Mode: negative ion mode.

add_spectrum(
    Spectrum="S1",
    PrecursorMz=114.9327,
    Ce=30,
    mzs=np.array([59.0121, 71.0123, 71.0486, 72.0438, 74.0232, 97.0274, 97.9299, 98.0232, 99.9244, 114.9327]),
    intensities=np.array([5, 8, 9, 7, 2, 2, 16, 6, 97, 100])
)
No confident formula. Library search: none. tR 787 s.

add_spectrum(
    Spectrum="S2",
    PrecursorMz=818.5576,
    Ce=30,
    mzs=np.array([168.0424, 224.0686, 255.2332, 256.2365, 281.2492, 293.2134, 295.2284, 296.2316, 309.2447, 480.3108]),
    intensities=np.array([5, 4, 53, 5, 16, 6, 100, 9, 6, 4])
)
Tentatively the lipid PC 34:2;O (C42H80NO9P, [M+HCOO]-). tR 841 s.
Annotated peaks: 255.2332 C16H31O2-

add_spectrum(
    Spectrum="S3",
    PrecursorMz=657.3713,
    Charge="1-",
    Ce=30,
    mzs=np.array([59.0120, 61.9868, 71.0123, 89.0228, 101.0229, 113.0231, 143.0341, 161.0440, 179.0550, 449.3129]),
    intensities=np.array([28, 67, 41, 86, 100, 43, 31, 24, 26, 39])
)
Small ions: 89.0228 C3H5O3-, 71.0123 C3H3O2-, 59.0120 C2H3O2-. Often a marker: 89.0228 (lactate); isomers are possible. No confident formula. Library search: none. tR 839 s.

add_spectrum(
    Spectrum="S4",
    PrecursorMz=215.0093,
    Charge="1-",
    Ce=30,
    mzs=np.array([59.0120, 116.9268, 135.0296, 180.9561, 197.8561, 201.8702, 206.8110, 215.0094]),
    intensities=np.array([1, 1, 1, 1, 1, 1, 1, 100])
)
Reads as inorganic or metal-containing ion. tR 831 s.

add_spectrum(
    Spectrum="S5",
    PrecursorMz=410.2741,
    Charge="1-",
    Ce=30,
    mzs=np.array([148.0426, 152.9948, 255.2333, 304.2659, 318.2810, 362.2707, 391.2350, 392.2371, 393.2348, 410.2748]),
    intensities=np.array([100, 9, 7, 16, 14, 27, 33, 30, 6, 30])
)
Tentatively the lipid FA 18:2 amide of methionine (C23H41NO3S, [M-H]-). tR 841 s.
Annotated peaks: 148.0426 C5H10NO2S- | 255.2333 C16H31O2-

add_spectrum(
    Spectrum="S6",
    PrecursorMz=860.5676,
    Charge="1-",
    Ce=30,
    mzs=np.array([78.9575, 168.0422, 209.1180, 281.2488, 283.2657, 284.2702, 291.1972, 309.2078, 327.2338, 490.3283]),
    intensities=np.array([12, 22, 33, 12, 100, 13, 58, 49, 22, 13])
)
Tentative composition C45H83NO12P-. Another ion of the same compound would help confirm this. tR 831 s.
Annotated peaks: 78.9575 O3P- | 209.1180 C12H17O3- | 281.2488 C18H33O2-

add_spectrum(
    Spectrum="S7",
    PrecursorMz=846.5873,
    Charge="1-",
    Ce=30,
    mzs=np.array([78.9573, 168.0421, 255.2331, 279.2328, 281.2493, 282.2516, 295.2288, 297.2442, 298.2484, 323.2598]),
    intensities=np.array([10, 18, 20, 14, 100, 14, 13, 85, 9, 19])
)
Ion C45H85NO11P-, likely [M+HCOO]- of C44H84NO9P; structure open. A better scan would help confirm this. tR 812 s.
Annotated peaks: 78.9573 O3P- | 255.2331 C16H31O2- | 279.2328 C18H31O2-

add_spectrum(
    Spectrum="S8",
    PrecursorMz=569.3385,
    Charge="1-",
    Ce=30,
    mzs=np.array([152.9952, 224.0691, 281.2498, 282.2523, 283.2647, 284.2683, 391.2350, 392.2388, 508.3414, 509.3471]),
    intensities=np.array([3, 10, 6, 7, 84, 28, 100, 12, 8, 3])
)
Tentative formulas, best first: C27H55O8P2-, score 0.23. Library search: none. tR 799 s.

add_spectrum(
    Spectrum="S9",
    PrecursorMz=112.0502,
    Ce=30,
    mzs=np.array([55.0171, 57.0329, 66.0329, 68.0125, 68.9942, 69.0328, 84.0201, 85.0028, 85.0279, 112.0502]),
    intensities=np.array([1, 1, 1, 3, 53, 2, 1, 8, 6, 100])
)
Tentative composition C4H6N3O-. tR 835 s.

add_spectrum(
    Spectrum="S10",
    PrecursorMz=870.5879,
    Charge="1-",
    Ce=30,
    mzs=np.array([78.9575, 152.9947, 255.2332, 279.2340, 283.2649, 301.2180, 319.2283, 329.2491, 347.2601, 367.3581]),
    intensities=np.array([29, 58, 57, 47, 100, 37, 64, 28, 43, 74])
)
Tentative composition C47H85NO11P-. tR 819 s.
Annotated peaks: 78.9575 O3P- | 152.9947 C3H6O5P- | 255.2332 C16H31O2- | 329.2491 C22H33O2- | 367.3581 C24H47O2-

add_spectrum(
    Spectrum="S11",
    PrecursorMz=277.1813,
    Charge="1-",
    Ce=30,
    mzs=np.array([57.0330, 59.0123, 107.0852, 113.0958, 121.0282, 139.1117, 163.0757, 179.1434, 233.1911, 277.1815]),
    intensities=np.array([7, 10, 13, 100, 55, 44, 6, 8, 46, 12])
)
Tentatively the lipid FA 17:4;O (C17H26O3, [M-H]-). tR 802 s.
Annotated peaks: 57.0330 C3H5O- | 59.0123 C2H3O2- | 107.0852 C8H11- | 113.0958 C7H13O- | 121.0282 C7H5O2- | 139.1117 C9H15O- | 163.0757 C10H11O2- | 179.1434 C12H19O- (C5H6O2 lost) | 233.1911 C16H25O- (CO2 lost)

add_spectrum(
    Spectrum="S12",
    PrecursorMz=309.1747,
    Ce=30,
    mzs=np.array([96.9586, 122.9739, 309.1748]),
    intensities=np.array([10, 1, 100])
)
[M-H]- of C14H30O5S; probably C12-ae1s (tentative), CCCCCCCCCCCCOCCOS(=O)(=O)O or a near isomer. Likely class: Organic sulfuric acids and derivatives. tR 790 s.
Annotated peaks: 96.9586 HO4S- | 122.9739 C2H3O4S-
Possible structures for C14H30O5S [M-H]- (probability): C12-ae1s (tentative), CCCCCCCCCCCCOCCOS(=O)(=O)O: 81% | none of these: 19%

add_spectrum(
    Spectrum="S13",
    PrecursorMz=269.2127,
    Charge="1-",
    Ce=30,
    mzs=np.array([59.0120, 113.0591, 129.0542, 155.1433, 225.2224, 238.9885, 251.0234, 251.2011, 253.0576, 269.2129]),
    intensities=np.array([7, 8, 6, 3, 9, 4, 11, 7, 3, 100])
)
Losses from the precursor: H2O to 251.2011, CO2 to 225.2224. Small ions: 59.0120 C2H3O2-. No confident formula. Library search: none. tR 829 s.

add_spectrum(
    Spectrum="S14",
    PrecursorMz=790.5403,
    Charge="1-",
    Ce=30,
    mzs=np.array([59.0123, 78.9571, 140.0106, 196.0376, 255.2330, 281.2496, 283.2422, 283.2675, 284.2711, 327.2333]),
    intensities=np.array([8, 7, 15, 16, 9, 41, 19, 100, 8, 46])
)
Composition C45H77NO8P-; not identified further. tR 830 s.

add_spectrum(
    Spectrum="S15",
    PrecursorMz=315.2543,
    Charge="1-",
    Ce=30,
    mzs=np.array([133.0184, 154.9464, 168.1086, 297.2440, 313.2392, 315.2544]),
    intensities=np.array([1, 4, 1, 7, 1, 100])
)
Tentative composition C18H35O4-. tR 810 s.
Annotated peaks: 297.2440 C18H33O3- (H2O lost) | 315.2544 precursor
Possible structures for C18H36O4 [M-H]- (probability): 9,10-Dihydroxystearic acid, CCCCCCCCC(O)C(O)CCCCCCCC(=O)O: 27% | none of these: 73%

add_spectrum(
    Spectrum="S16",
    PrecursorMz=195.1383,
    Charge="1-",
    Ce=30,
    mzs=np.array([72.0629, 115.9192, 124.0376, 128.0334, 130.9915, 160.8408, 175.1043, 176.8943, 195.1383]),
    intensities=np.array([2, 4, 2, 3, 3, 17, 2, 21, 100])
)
Tentative composition C12H19O2-. The spectrum may be mixed. tR 796 s.

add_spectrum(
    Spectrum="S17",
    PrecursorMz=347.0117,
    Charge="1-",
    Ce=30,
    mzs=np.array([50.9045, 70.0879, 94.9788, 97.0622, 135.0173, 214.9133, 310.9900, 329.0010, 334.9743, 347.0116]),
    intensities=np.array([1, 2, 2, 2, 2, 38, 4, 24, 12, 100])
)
Losses from the precursor: H2O to 329.0010, 2 H2O to 310.9900. No confident formula. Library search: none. tR 818 s.

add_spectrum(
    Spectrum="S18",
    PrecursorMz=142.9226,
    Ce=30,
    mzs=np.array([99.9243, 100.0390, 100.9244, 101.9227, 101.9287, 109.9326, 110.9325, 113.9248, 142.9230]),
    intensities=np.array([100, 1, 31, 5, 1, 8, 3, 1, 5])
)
Reads as inorganic or metal-containing ion. tR 794 s.

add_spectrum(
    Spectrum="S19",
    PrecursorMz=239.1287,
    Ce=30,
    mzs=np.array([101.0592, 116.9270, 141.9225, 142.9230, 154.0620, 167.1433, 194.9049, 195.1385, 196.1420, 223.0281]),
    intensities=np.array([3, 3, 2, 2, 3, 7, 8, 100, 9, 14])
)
Tentative composition C13H19O4-. The call may need more than this one scan. tR 797 s.
Annotated peaks: 167.1433 C11H19O- (C2O3 lost) | 195.1385 C12H19O2- (CO2 lost)

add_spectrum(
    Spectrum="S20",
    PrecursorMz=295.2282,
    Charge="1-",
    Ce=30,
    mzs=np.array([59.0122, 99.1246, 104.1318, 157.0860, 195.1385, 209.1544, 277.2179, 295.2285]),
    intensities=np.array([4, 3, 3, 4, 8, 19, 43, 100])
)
Composition C18H31O3-; not identified further. tR 839 s.

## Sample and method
Organism: Mus musculus
Instrument: Thermo Q Exactive Orbitrap
Time: day 21 after surgery
Material: kidney
Strain: C57BL/6
Method: negative mode
Treatment: sham surgery
Project: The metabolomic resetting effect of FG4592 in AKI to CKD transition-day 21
